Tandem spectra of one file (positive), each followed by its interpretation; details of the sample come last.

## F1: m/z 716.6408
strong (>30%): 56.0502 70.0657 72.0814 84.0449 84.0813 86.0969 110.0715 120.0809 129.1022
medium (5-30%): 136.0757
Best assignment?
Small ions: 120.0809 C8H10N+, 110.0715 C5H8N3+, 86.0969 C5H12N+, 84.0813 C5H10N+, 84.0449 C4H6NO+, 72.0814 C4H10N+, 70.0657 C4H8N+, 56.0502 C3H6N+. No confident formula. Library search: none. Retention 350 s.

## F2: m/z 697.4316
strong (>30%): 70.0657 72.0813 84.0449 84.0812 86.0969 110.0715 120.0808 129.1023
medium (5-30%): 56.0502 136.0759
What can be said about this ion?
Small ions: 120.0808 C8H10N+, 110.0715 C5H8N3+, 86.0969 C5H12N+, 84.0812 C5H10N+, 84.0449 C4H6NO+, 72.0813 C4H10N+, 70.0657 C4H8N+, 56.0502 C3H6N+. No confident formula. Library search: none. Retention 357 s.

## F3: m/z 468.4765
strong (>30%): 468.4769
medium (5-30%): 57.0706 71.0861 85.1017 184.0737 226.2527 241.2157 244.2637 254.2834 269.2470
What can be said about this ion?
Candidate ion formulas, none certain: C30H62NO2+ (score 0.81, explains 80%). Top candidate: [M+H]+ of C30H61NO2. Assuming C30H62NO2+: fragments: 269.2470 C17H33O2+, 244.2637 C15H34NO+, 241.2157 C15H29O2+, 226.2527 C15H32N+, 85.1017 C6H13+, 71.0861 C5H11+, 57.0706 C4H9+. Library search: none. Retention 206 s.

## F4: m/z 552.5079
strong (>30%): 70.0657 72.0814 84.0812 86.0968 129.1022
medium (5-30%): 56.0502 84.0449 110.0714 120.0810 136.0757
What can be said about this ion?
Small ions: 120.0810 C8H10N+, 110.0714 C5H8N3+, 86.0968 C5H12N+, 84.0812 C5H10N+, 84.0449 C4H6NO+, 72.0814 C4H10N+, 70.0657 C4H8N+, 56.0502 C3H6N+. Candidate ion formulas, none certain: C33H66N3O3+ (score 0.11, explains 94%). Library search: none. Retention 359 s.

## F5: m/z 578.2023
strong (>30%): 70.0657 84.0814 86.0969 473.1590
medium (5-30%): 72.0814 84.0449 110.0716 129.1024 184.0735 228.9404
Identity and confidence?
Small ions: 86.0969 C5H12N+, 84.0814 C5H10N+, 84.0449 C4H6NO+, 72.0814 C4H10N+, 70.0657 C4H8N+. No confident formula. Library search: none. Retention 346 s.

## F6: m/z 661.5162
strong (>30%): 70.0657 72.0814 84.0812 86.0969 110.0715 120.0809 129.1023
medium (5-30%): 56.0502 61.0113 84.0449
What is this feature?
Small ions: 120.0809 C8H10N+, 110.0715 C5H8N3+, 86.0969 C5H12N+, 84.0812 C5H10N+, 84.0449 C4H6NO+, 72.0814 C4H10N+, 70.0657 C4H8N+, 56.0502 C3H6N+. No confident formula. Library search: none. Retention 359 s.

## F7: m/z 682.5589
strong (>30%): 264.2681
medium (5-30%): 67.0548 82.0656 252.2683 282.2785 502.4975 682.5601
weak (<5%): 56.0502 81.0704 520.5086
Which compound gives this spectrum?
Tentatively the lipid HexCer 34:1;O2 (C40H77NO8, [M+H-H2O]+). Another ion of the same compound would help confirm this. Retention 225 s.
Peak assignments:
  67.0548 C5H7+
  81.0704 C6H9+
  82.0656 C5H8N+
  252.2683 C17H34N+
  264.2681 C18H34N+
  282.2785 C18H36NO+
  502.4975 C34H64NO+
  520.5086 C34H66NO2+
  682.5601 C40H76NO7+ precursor

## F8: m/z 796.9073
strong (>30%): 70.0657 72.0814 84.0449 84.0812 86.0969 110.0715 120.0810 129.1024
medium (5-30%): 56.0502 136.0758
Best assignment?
Small ions: 120.0810 C8H10N+, 110.0715 C5H8N3+, 86.0969 C5H12N+, 84.0812 C5H10N+, 84.0449 C4H6NO+, 72.0814 C4H10N+, 70.0657 C4H8N+, 56.0502 C3H6N+. No confident formula. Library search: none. Retention 357 s.

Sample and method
Source: Golden Syrian hamster
Mass spectrometer: Q Exactive Plus
Study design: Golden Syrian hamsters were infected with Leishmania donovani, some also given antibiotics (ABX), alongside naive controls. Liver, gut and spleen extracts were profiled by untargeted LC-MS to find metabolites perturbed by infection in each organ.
Treatment: antibiotics
Health: infected with Leishmania donovani
Method: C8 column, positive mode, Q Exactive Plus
Material: spleen
Dataset: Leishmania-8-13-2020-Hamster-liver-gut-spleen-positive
